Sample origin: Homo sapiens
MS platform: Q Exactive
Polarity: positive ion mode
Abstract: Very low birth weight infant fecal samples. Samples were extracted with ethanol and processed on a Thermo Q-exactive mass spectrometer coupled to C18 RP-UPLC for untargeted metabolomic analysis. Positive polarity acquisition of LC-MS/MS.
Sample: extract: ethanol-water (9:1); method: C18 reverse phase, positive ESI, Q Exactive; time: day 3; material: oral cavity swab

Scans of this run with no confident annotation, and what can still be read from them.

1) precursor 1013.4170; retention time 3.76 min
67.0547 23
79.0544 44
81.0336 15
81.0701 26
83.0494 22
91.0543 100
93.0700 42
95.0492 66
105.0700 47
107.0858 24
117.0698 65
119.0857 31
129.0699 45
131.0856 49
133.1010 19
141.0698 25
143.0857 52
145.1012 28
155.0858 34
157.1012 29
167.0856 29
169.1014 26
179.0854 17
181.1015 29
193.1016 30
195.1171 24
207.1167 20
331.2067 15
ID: By mass alone: 169.1014 C13H13+, 157.1012 C12H13+, 155.0858 C12H11+, 145.1012 C11H13+, 143.0857 C11H11+, 141.0698 C11H9+, 133.1010 C10H13+, 131.0856 C10H11+, 129.0699 C10H9+, 119.0857 C9H11+, 117.0698 C9H9+, 107.0858 C8H11+, 105.0700 C8H9+, 93.0700 C7H9+, 91.0543 C7H7+, 83.0494 C5H7O+, 81.0701 C6H9+, 79.0544 C6H7+, 67.0547 C5H7+. Possible markers: 91.0543 (benzyl or tropylium).

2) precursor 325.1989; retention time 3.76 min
57.0704 17 C4H9+
67.0546 12 C5H7+
71.0858 21 C5H11+
81.0701 18 C6H9+
85.0649 23 C5H9O+
93.0698 12 C7H9+
95.0492 7 C6H7O+
95.0856 23 C7H11+
97.1012 8 C7H13+
99.0805 35 C6H11O+
107.0855 11 C8H11+
109.1012 24 C8H13+
119.0856 9 C9H11+
121.1011 10 C9H13+
123.0804 9 C8H11O+
123.1167 9 C9H15+
125.0962 13 C8H13O+
133.1012 8 C10H13+ loss of C6H17NaO5
137.0961 17 C9H13O+ loss of C7H17NaO4
149.0598 7 C9H9O2+ loss of C7H21NaO3
151.1118 7 C10H15O+ loss of C6H15NaO4
155.1066 15 C9H15O2+ loss of C7H15NaO3
163.1117 8 C11H15O+ loss of C5H15NaO4
207.1380 15 C13H19O2+ loss of C3H11NaO3
245.1896 10
273.1844 17
291.1950 57
325.1986 100 precursor
ID: C16H30NaO5+; most likely C16H30O5 as [M+Na]+. No structure assigned. This ion alone may not settle the call.

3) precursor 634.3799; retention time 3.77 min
55.0547 10 C4H7+
67.0546 12 C5H7+
69.0702 8 C5H9+
81.0701 14 C6H9+
83.0855 12 C6H11+
93.0698 11 C7H9+
95.0857 8 C7H11+
97.1012 44 C7H13+
107.0856 16 C8H11+
121.1013 22 C9H13+
125.0962 63 C8H13O+
135.0806 8 C9H11O+
139.1118 28 C9H15O+
153.0912 18 C9H13O2+
171.1017 17 C9H15O3+
189.1122 51 C9H17O4+
203.1274 29 C10H19O4+
227.1279 100 C12H19O4+
228.1317 14
241.1434 53 C13H21O4+
245.1382 12 C12H21O5+
397.2224 23 C21H33O7+
411.2380 42 C22H35O7+
412.2402 9
415.2321 27 C21H35O8+
429.2480 51 C22H37O8+
430.2541 9
581.3315 8 C31H49O10+ loss of 2 H2O + NH3
ID: Best ion formula, uncertain: C31H56NO12+.

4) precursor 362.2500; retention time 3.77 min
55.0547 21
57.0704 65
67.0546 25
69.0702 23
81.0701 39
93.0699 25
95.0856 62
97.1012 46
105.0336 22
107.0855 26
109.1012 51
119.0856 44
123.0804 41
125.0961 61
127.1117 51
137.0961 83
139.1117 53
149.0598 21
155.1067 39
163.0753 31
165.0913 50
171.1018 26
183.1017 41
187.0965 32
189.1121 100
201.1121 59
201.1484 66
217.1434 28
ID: By mass alone: 119.0856 C9H11+, 109.1012 C8H13+, 107.0855 C8H11+, 97.1012 C7H13+, 95.0856 C7H11+, 93.0699 C7H9+, 81.0701 C6H9+, 69.0702 C5H9+, 67.0546 C5H7+, 57.0704 C4H9+, 55.0547 C4H7+.

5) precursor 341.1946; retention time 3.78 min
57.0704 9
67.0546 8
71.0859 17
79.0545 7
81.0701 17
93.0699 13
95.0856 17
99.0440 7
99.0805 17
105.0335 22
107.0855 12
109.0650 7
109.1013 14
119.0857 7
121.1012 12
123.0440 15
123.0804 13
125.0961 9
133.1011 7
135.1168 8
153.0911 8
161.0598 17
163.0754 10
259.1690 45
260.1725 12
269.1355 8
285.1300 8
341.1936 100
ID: By mass alone: 135.1168 C10H15+, 133.1011 C10H13+, 121.1012 C9H13+, 119.0857 C9H11+, 109.1013 C8H13+, 107.0855 C8H11+, 95.0856 C7H11+, 93.0699 C7H9+, 81.0701 C6H9+, 79.0545 C6H7+, 71.0859 C5H11+, 67.0546 C5H7+, 57.0704 C4H9+. Candidate ion formulas, none certain: C18H29O6+ (91% of fragment height).

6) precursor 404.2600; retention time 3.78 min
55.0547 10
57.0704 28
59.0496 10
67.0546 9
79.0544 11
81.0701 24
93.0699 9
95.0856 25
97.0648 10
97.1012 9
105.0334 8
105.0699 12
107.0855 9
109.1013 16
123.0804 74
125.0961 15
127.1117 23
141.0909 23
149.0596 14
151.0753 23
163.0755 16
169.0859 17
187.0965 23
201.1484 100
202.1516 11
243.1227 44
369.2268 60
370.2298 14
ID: By mass alone: 109.1013 C8H13+, 107.0855 C8H11+, 105.0699 C8H9+, 97.1012 C7H13+, 95.0856 C7H11+, 93.0699 C7H9+, 81.0701 C6H9+, 79.0544 C6H7+, 67.0546 C5H7+, 59.0496 C3H7O+, 57.0704 C4H9+, 55.0547 C4H7+.

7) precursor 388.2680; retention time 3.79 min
55.0547 12 C4H7+
57.0704 21 C4H9+
59.0496 87 C3H7O+
67.0546 11 C5H7+
69.0703 12 C5H9+
81.0701 33 C6H9+
83.0493 28 C5H7O+
83.0857 14 C6H11+
89.0598 14 C4H9O2+
91.0543 20 C7H7+
93.0699 100 C7H9+
95.0855 30 C7H11+
99.0805 11 C6H11O+
105.0334 15 C7H5O+
107.0854 16 C8H11+
109.1013 16 C8H13+
111.0804 27 C7H11O+
121.1011 11 C9H13+
123.0804 45 C8H11O+
125.0961 15 C8H13O+
127.1118 14 C8H15O+
141.0908 16 C8H13O2+
149.0598 64 C9H9O2+
151.0754 11 C9H11O2+
161.0598 71 C10H9O2+
201.1484 29 C11H21O3+ loss of C9H17NO3
205.0857 12 C12H13O3+ loss of C8H25NO3
369.2286 11
ID: C20H38NO6+; most likely C20H34O6 as [M+NH4]+. No structure assigned.

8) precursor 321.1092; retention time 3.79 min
55.0547 8 C4H7+
57.0704 8 C4H9+
67.0546 9 C5H7+
69.0702 9 C5H9+
71.0858 12 C5H11+
81.0700 15 C6H9+
83.0493 8 C5H7O+
89.0235 8 C3H5O3+
93.0699 7 C7H9+
95.0492 8 C6H7O+
95.0855 16 C7H11+
97.1013 8 C7H13+
99.0806 12 C6H11O+
105.0334 26 C7H5O+
107.0855 10 C8H11+
109.0647 9 C7H9O+
109.1013 13 C8H13+
119.0854 7 C9H11+
125.0960 8 C8H13O+ loss of C7H9KO4
127.0754 8 C7H11O2+ loss of C8H11KO3
133.1011 7 C10H13+ loss of C5H9KO5
139.0754 10 C8H11O2+ loss of C7H11KO3
149.0598 37 C9H9O2+ loss of C6H13KO3
197.1898 7
279.1570 8
303.1943 9
303.2315 9
321.1097 100 precursor
ID: Best ion formula, uncertain: C15H22KO5+.
